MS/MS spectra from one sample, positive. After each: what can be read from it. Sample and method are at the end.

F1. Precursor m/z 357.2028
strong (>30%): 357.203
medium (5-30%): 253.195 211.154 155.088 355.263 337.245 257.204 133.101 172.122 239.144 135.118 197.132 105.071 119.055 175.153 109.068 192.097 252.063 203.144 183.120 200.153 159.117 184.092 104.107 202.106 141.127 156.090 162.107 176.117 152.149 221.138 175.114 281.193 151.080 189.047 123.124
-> C20H30NaO4+; most likely C20H30O4 as [M+Na]+. No structure assigned. It comes off at 303 s.

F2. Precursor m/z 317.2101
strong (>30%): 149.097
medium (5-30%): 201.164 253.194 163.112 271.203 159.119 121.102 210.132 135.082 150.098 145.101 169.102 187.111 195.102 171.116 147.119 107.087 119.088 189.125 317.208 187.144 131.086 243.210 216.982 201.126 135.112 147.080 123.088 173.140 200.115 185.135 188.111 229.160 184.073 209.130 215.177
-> C20H29O3+; most likely C20H28O3 as [M+H]+. No structure assigned. A better scan would help confirm this. It comes off at 303 s.
Fragment ions: 121.102 C9H13+ (loss of C11H16O3); 131.086 C10H11+ (loss of C10H18O3); 135.082 C9H11O+ (loss of C11H18O2); 149.097 C10H13O+ (loss of C10H16O2); 163.112 C11H15O+ (loss of C9H14O2); 169.102 C13H13+ (loss of C7H16O3); 195.102 C11H15O3+ (loss of C9H14); 201.164 C15H21+ (loss of C5H8O3); 229.160 C16H21O+ (loss of C4H8O2); 243.210 C18H27+ (loss of C2H2O3)
Chance of each structure for C20H28O3 [M+H]+: CC(C)c1ccc2c(c1)C(O)CC1C(C)(C(=O)O)CCCC21C (0.07); CC(C)C1=CCC2C(=CCC3C(C)(C(=O)O)CCCC23C)C1=O (0.05); Spongia-13(16),14-dien-19-oic acid, CC1(C(=O)O)CCCC2(C)C1CCC1(C)c3cocc3CCC12 (0.05); CC1=CC23CCC4C(C)(C(=O)O)CCCC4(C)C2CC1C(=O)C3 (0.04); C=CC1(C)CC2CCC3C(C)(C(=O)O)CCCC3(C)C2=CC1=O (0.03); not listed (0.76)

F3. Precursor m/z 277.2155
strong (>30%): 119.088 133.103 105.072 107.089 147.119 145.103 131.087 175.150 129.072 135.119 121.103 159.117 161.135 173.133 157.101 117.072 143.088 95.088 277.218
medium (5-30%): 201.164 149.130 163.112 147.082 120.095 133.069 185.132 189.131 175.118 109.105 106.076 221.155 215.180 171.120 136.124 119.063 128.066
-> The ion is C18H29O2+. A better scan would help confirm this. Some main peaks are unassigned, so the spectrum may be mixed. It comes off at 308 s.

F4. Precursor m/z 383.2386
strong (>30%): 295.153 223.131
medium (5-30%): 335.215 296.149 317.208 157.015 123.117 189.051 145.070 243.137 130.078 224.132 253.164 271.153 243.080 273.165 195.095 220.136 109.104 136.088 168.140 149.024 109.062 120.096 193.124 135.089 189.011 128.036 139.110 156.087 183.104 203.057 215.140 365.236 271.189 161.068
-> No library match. No formula scored well. Fragments with one fitting formula: 168.140 C10H18NO+, 123.117 C9H15+. It comes off at 309 s.

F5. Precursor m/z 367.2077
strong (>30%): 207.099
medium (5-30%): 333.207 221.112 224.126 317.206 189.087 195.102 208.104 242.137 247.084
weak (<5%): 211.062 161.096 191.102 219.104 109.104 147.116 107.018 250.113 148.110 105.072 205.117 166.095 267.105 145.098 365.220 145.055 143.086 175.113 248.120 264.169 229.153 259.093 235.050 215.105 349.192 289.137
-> Tentative composition C18H32NaO6+. It comes off at 315 s.
Fragment ions: 161.096 C11H13O+; 195.102 C11H15O3+ (loss of C7H17NaO3); 207.099 C10H16NaO3+ (loss of C8H16O3)

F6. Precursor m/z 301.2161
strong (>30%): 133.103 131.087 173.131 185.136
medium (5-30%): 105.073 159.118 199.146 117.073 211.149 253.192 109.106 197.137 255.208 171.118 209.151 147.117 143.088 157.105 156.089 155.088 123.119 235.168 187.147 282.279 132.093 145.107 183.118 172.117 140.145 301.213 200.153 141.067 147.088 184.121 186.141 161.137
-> The ion is C20H29O2+. It comes off at 339 s.

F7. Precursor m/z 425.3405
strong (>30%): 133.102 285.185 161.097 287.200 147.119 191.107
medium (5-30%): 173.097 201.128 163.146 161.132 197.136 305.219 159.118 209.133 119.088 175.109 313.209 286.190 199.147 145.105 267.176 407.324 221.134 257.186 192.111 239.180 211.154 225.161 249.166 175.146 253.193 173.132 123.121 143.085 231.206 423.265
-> Tentative composition C29H45O2+. It comes off at 340 s.

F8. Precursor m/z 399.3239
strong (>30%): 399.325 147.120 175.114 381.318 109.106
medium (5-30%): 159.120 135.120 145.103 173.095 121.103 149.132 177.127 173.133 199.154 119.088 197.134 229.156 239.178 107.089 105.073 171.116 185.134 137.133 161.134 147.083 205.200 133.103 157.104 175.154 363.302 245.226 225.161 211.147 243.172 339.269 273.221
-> The ion is C27H43O2+. A better scan would help confirm this. It comes off at 340 s.

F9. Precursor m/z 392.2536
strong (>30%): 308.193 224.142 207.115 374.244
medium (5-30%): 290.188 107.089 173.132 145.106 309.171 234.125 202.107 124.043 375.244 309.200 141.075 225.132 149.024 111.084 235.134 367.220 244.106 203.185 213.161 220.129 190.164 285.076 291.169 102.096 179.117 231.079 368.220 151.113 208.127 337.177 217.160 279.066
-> C21H34N3O4+; most likely C21H33N3O4 as [M+H]+. No structure assigned. It comes off at 344 s.
Fragment ions: 149.024 C8H5O3+; 151.113 C10H15O+; 202.107 C9H16NO4+ (loss of C12H18N2); 207.115 C11H15N2O2+ (loss of C10H19NO2); 213.161 C11H21N2O2+ (loss of C10H13NO2); 217.160 C15H21O+ (loss of C6H13N3O3); 220.129 C8H18N3O4+ (loss of C13H16); 234.125 C12H16N3O2+ (loss of C9H18O2); 235.134 C14H19O3+ (loss of C7H15N3O); 290.188 C16H24N3O2+ (loss of C5H10O2); 309.171 C15H23N3O4+•; 374.244 C21H32N3O3+ (loss of H2O)
Chance of each structure for C21H33N3O4 [M+H]+: CC(C)(C)C(=O)Nc1cc(NC(=O)C(C)(C)C)c(O)c(NC(=O)C(C)(C)C)c1 (in silico) (0.08); CC(C)CNC(=O)C(NC(=O)CC(C)C)C1CCN(C(=O)c2ccco2)CC1 (0.05); not listed (0.87)

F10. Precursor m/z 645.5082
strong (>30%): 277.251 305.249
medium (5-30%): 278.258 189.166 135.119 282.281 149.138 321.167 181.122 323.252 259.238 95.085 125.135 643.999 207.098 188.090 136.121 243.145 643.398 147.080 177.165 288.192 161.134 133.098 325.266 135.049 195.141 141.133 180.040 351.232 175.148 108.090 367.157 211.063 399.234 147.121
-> The ion is C40H69O6+. A better scan would help confirm this. Some main peaks are unassigned, so the spectrum may be mixed. It comes off at 346 s.

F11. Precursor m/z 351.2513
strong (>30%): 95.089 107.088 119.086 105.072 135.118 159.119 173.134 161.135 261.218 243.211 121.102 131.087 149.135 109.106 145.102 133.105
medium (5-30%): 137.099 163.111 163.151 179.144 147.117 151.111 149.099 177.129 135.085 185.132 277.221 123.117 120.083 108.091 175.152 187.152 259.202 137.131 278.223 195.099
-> The ion is C21H35O4+. Some main peaks are unassigned, so the spectrum may be mixed. It comes off at 348 s.

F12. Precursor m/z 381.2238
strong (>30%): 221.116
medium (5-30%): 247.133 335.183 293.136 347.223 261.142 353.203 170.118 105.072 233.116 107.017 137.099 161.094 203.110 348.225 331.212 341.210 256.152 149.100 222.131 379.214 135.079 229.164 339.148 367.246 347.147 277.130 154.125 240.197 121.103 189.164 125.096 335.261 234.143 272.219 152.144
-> C19H34NaO6+; most likely C19H34O6 as [M+Na]+. No structure assigned. A better scan would help confirm this. It comes off at 362 s.
Fragment ions: 125.096 C8H13O+; 135.079 C7H12NaO+; 161.094 C9H14NaO+; 189.164 C14H21+ (loss of C5H13NaO6); 221.116 C11H18NaO3+ (loss of C8H16O3); 233.116 C12H18NaO3+ (loss of C7H16O3); 247.133 C13H20NaO3+ (loss of C6H14O3); 293.136 C14H22NaO5+ (loss of C5H12O); 335.183 C17H28NaO5+ (loss of C2H6O)
Chance of each structure for C19H34O6 [M+Na]+: CCCCCC(OO)C1CC(C=CCCCCCCC(=O)OC)OO1 (in silico) (0.09); not listed (0.91)

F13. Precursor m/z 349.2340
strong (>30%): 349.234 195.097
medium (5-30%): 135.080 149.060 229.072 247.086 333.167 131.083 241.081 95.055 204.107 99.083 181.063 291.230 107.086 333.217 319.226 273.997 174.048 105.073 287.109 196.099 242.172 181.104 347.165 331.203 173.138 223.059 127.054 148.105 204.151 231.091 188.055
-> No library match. No formula scored well. Mass differences fit CH2O to 319.226. Fragments with one fitting formula: 107.086 C8H11+. It comes off at 372 s.

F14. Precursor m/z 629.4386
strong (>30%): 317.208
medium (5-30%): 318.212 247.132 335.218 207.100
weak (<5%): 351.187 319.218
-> Tentative composition C36H62NaO7+. Another ion of the same compound would help confirm this. It comes off at 374 s.

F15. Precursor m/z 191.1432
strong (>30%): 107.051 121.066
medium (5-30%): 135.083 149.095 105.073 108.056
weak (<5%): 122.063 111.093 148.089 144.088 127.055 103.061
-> Tentative composition C13H19O+. The call may need more than this one scan. Some main peaks are unassigned, so the spectrum may be mixed. It comes off at 378 s.

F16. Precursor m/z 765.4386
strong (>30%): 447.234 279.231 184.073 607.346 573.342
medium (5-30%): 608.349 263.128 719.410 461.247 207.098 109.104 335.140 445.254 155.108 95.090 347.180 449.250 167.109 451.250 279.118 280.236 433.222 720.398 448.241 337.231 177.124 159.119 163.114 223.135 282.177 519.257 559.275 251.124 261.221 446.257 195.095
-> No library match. No formula scored well. Fragments with one fitting formula: 159.119 C12H15+, 155.108 C9H15O2+. It comes off at 386 s.

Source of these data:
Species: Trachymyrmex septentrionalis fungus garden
Instrument: maXis
Time: day 4
Extract: dichloromethane:methanol 2:1
Treatment: untreated (dry)
Material: fungus garden
Data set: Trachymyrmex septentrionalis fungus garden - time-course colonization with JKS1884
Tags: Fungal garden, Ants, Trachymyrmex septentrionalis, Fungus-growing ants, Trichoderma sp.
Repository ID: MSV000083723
